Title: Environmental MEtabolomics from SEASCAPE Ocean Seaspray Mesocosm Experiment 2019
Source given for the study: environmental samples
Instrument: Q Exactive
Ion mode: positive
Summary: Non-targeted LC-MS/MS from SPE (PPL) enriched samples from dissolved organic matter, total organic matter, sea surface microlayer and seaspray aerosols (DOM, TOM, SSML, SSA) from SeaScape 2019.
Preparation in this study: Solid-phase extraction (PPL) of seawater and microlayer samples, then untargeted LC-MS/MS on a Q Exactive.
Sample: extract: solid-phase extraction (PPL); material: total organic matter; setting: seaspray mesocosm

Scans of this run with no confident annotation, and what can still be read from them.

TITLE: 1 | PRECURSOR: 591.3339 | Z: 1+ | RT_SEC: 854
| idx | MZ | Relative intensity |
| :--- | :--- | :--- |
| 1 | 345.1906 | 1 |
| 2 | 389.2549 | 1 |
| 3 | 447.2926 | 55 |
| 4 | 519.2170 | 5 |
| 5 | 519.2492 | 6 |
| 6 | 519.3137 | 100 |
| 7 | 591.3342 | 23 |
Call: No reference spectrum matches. No formula scored well.

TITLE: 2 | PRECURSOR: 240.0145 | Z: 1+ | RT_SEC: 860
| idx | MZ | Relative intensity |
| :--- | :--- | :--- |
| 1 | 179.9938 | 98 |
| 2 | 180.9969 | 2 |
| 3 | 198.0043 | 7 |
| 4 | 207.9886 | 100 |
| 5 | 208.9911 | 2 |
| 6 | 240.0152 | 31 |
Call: [M+H]+ of C10H9NO2S2, probably methyl 2-(1,3-benzothiazol-2-ylsulfanyl)acetate, COC(=O)CSc1nc2ccccc2s1. Likely class: Benzothiazoles. (p = 0.80).
Peak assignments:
- m/z 179.9938 C8H6NS2+ (C2H4O2 lost)
- m/z 198.0043 C8H8NOS2+ (C2H2O lost)
- m/z 207.9886 C9H6NOS2+ (CH4O lost)
- m/z 240.0152 C10H10NO2S2+ precursor
Ranked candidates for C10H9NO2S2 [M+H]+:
- methyl 2-(1,3-benzothiazol-2-ylsulfanyl)acetate, COC(=O)CSc1nc2ccccc2s1: 0.80
- something else: 0.20

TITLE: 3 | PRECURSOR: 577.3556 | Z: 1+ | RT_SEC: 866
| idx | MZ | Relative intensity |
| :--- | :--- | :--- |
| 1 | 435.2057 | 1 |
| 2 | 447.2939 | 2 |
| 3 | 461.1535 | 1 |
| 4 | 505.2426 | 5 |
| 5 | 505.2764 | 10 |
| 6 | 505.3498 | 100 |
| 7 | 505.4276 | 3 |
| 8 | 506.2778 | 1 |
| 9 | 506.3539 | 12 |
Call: Ion formula probably C27H54NaO11+. This scan alone may not settle the call. Much of the strong signal is not assigned to this ion.
